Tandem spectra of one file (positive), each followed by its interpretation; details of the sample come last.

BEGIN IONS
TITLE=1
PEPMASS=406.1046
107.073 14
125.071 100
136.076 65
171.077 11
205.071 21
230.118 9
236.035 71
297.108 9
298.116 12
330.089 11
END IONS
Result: Candidate ion formulas, none certain: C16H19F3N3O4S+ (100% of fragment height); C16H21N3NaO6S+ (100% of fragment height). Top candidate: [M+H]+ of C16H18F3N3O4S. Assuming C16H19F3N3O4S+: peaks explained: 330.089 C14H15F3N3OS+, 298.116 C14H15F3N3O+, 230.118 C14H16NO2+, 136.076 C8H10NO+, 125.071 C6H9N2O+. Collision energy 50.

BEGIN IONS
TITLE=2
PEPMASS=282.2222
89.060 12
130.065 2
134.097 63 C9H12N+
197.029 2
210.128 6 C15H16N+
211.136 15 C15H17N+•
282.222 100 precursor
END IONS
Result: Tentatively N-phenyl-4-(2,4,4-trimethylpentan-2-yl)aniline, CC(C)(C)CC(C)(C)c1ccc(Nc2ccccc2)cc1 (C20H27N, [M+H]+). Likely class: Benzene and substituted derivatives. Collision energy 40.
Chance of each structure for C20H27N [M+H]+: N-phenyl-4-(2,4,4-trimethylpentan-2-yl)aniline, CC(C)(C)CC(C)(C)c1ccc(Nc2ccccc2)cc1: 0.55 | DBDPA, CC(C)(C)c1ccc(Nc2ccc(C(C)(C)C)cc2)cc1: 0.10 | 4-(2-methylheptan-2-yl)-N-phenylaniline, CCCCCC(C)(C)c1ccc(Nc2ccccc2)cc1: 0.06 | none of these: 0.29

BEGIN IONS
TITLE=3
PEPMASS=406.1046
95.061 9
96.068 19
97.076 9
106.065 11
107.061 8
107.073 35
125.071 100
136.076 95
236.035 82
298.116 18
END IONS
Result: Candidate ion formulas, none certain: C16H19F3N3O4S+ (100% of fragment height); C16H21N3NaO6S+ (100% of fragment height). Top candidate: [M+H]+ of C16H18F3N3O4S. Assuming C16H19F3N3O4S+: assigned ions: 298.116 C14H15F3N3O+, 136.076 C8H10NO+, 125.071 C6H9N2O+, 107.061 C6H7N2+, 106.065 C7H8N+, 97.076 C5H9N2+, 95.061 C5H7N2+. Collision energy 60.

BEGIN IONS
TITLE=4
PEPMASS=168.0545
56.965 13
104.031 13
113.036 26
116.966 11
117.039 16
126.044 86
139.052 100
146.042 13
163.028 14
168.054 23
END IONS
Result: Losses from the precursor: C2H2O to 126.044. Collision energy 25.

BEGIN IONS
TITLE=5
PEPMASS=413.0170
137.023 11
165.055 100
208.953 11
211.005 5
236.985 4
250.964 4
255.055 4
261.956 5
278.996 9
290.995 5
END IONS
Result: Candidate ion formulas, none certain: C16H16Cl2NaO7+ (93% of fragment height). Collision energy 40.

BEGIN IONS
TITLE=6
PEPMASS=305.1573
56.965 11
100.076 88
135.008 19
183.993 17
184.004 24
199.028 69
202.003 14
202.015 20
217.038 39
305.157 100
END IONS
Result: Composition C12H26NaO7+; not identified further. Another ion of the same compound would help confirm this. Some main peaks are unassigned, so the spectrum may be mixed. Collision energy 50.

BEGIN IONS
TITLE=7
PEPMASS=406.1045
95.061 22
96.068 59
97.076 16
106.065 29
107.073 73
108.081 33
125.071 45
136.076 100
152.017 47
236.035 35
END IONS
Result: Candidate ion formulas, none certain: C22H20N3OS2+ (85% of fragment height); C19H18F2N3O3S+ (97% of fragment height). Top candidate: [M+H]+ of C22H19N3OS2. Assuming C22H20N3OS2+: main product ions: 152.017 C7H6NOS+, 136.076 C8H10NO+, 125.071 C6H9N2O+, 108.081 C7H10N+, 106.065 C7H8N+, 97.076 C5H9N2+, 95.061 C5H7N2+. Collision energy 80.

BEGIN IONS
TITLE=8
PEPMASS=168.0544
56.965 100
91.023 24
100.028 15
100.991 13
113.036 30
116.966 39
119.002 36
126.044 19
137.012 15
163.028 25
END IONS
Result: Likely metal adduct ion. Collision energy 40.

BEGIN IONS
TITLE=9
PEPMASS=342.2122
103.039 5 C4H7O3+
134.027 11
167.056 3
176.037 30
251.149 4
279.144 6 C12H23O7+
297.154 100 C12H25O8+
298.158 9
342.212 96 precursor
END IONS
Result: Tentative composition C14H32NO8+. This scan alone may not settle the call. Collision energy 10.

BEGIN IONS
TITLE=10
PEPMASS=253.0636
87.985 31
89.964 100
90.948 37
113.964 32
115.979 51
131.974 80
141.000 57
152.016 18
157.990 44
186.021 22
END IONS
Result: Probably not a sample metabolite as such: iron adduct ion, FeC10H17N2O2+. Collision energy 40.

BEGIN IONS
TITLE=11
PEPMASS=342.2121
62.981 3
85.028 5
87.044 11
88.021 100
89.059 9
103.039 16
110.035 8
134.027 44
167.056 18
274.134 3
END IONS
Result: Tentative composition C14H32NO8+. This scan alone may not settle the call. Some main peaks are unassigned, so the spectrum may be mixed. Collision energy 50.

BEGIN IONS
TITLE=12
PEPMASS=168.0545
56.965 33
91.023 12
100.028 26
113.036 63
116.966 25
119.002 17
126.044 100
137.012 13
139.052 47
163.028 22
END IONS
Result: Losses from the precursor: CH5N to 137.012, C2H2O to 126.044. Collision energy 30.

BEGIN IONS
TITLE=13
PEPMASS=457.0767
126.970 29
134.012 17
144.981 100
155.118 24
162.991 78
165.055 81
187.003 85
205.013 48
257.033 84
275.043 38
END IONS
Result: Probably not a sample metabolite as such: calcium adduct ion, CaC16H21N2O11+. Collision energy 50.

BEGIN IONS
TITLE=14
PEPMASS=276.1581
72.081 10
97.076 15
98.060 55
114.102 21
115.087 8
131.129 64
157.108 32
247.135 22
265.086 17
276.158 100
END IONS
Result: Low-mass fragments fit 157.108 C6H13N4O+, 131.129 C5H15N4+, 115.087 C5H11N2O+, 114.102 C5H12N3+, 98.060 C5H8NO+, 97.076 C5H9N2+, 72.081 C4H10N+. Collision energy 25.

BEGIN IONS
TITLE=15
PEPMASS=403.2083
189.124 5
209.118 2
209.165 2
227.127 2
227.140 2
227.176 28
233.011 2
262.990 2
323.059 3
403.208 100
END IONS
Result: Losses from the precursor: C6H8O6 to 227.176. Candidate ion formulas, none certain: C18H31N2O8+ (64% of fragment height). Top candidate: [M+H]+ of C18H30N2O8. Assuming C18H31N2O8+: fragments: 227.176 C12H23N2O2+, 227.140 C11H19N2O3+, 209.165 C12H21N2O+, 209.118 C12H17O3+, 189.124 C8H17N2O3+. Collision energy 15.

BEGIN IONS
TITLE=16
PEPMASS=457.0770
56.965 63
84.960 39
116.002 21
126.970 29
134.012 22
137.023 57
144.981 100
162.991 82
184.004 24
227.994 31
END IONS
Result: Not annotated. Collision energy 80.

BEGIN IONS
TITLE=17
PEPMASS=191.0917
87.044 38 C4H7O2+
89.060 5 C4H9O2+
103.039 100 C4H7O3+
131.086 7
145.102 7
149.967 6
163.076 6
163.097 12 C7H15O4+
167.977 61
191.092 41 precursor
END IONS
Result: Tentative composition C8H15O5+. The call may need more than this one scan. Collision energy 10.

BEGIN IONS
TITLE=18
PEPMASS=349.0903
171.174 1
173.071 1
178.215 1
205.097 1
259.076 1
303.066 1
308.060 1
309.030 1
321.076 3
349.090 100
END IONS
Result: Composition C15H18NaO8+; not identified further. This scan alone may not settle the call. Collision energy 10.

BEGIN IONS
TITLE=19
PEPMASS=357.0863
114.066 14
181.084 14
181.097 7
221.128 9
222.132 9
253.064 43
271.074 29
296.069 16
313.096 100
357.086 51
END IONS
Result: Losses from the precursor: CO2 to 313.096. Low-mass fragments fit 114.066 C4H8N3O+. Collision energy 10.

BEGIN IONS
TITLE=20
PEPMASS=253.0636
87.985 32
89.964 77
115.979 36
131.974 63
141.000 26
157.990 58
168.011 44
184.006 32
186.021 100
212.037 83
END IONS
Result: Probably not a sample metabolite as such: iron adduct ion, FeC10H17N2O2+. This scan alone may not settle the call. Collision energy 30.

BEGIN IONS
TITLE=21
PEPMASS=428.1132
162.990 5
178.225 7
192.106 20
208.043 13 C10H10NO2S+
252.124 7 C13H18NO4+
269.213 5
299.245 5
353.081 100 C15H17N2O6S+
410.103 14 C17H20N3O7S+
410.181 6
END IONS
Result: Ion C17H22N3O8S+, likely [M+H]+ of C17H21N3O8S; structure open. This scan alone may not settle the call. Collision energy 10.
Chance of each structure for C17H21N3O8S [M+H]+: CC(=O)Nc1ccc(O)c(SCC(NC(=O)CCC(=O)O)C(=O)NCC(=O)O)c1 (in silico): 0.16 | none of these: 0.84

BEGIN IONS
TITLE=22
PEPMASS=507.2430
178.228 4
265.116 100 C11H18N2NaO4+
319.036 3
427.117 2
END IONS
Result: Tentative composition C22H36N4NaO8+. This scan alone may not settle the call. Collision energy 10.

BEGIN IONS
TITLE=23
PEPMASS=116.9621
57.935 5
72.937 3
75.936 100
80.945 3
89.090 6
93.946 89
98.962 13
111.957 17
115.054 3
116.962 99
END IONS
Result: Likely inorganic or metal-containing ion. Collision energy 15.

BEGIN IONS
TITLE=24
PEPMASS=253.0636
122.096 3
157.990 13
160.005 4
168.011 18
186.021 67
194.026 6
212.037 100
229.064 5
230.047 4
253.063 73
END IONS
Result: Probably not a sample metabolite as such: iron adduct ion, FeC10H17N2O2+. Collision energy 15.

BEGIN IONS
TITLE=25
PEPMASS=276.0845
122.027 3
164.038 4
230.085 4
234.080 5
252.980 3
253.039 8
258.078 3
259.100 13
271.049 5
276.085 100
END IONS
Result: Composition C12H15NNaO5+; not identified further. Another ion of the same compound would help confirm this. Collision energy 15.

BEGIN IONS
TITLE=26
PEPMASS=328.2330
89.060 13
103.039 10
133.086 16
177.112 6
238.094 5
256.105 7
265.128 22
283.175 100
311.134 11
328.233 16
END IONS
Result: Losses from the precursor: C2H7N to 283.175. Low-mass fragments fit 103.039 C4H7O3+, 89.060 C4H9O2+. Collision energy 15.

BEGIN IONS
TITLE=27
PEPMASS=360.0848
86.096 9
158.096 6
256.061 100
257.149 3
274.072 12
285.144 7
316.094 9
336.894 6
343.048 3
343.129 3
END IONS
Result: Candidate ion formulas, none certain: C14H19NO8P+ (46% of fragment height); C19H15NNaO5+ (52% of fragment height). Assuming C14H19NO8P+: main product ions: 316.094 C13H19NO6P+, 274.072 C14H12NO5+, 256.061 C14H10NO4+, 158.096 C11H12N+, 86.096 C5H12N+. Collision energy 15.

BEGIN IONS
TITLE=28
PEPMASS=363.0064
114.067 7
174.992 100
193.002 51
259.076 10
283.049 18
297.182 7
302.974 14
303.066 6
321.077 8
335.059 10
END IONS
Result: Losses from the precursor: SO3 to 283.049. Low-mass fragments fit 114.067 C4H8N3O+. Candidate ion formulas, none certain: C10H11N4O7S2+ (58% of fragment height). Collision energy 15.

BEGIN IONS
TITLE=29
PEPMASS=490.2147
151.152 5
158.941 5
187.894 5
279.144 8 C12H23O7+
297.155 100 C12H25O8+
314.102 6
369.993 6
417.728 5
437.305 6
490.214 20 precursor
END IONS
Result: Tentative composition C22H33N3NaO8+. Another ion of the same compound would help confirm this. Collision energy 15.

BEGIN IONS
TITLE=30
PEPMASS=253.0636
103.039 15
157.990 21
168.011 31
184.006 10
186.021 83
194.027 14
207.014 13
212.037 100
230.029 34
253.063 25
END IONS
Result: Probably not a sample metabolite as such: iron adduct ion, FeC10H17N2O2+. Collision energy 20.

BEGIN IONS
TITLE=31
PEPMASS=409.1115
169.134 8
199.022 5 C6H8NaO6+
232.097 8
233.043 14 C10H10NaO5+
233.079 100 C11H14NaO4+
233.102 4 C10H17O6+
233.129 18
233.165 7
391.222 9
409.111 86 precursor
END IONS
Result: Tentative composition C17H22NaO10+. Collision energy 20.

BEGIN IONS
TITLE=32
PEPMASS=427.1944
129.055 13 C6H9O3+
177.055 26 C10H9O3+
199.021 17 C6H8NaO6+
217.105 19 C8H18NaO5+
233.152 18 C13H22NaO2+
251.090 13 C11H16NaO5+
251.126 11 C12H20NaO4+
251.162 54 C13H24NaO3+
257.070 12
427.194 100 precursor
END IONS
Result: Tentative composition C19H32NaO9+. Collision energy 20.

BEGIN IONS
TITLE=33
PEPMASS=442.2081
58.065 10 C3H8N+
177.055 7 C10H9O3+
205.122 12 C13H17O2+
248.165 15 C15H22NO2+
266.106 12
266.140 14 C14H20NO4+
266.176 14 C15H24NO3+
355.035 9
424.197 38 C21H30NO8+
442.208 100 precursor
END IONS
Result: Tentative composition C21H32NO9+. Collision energy 20.

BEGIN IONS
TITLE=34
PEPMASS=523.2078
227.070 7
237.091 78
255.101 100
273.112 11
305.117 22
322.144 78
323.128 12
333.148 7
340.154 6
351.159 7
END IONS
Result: Candidate ion formulas, none certain: C28H31N2O8+ (92% of fragment height); C20H35N4O10S+ (100% of fragment height). Assuming C28H31N2O8+: fragment formulas: 351.159 C22H23O4+, 340.154 C20H22NO4+, 333.148 C22H21O3+, 323.128 C20H19O4+, 322.144 C20H20NO3+, 305.117 C20H17O3+, 273.112 C16H17O4+, 255.101 C16H15O3+, 237.091 C16H13O2+, 227.070 C14H11O3+. Collision energy 30.

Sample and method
Species named by the depositors: Homo sapiens
Data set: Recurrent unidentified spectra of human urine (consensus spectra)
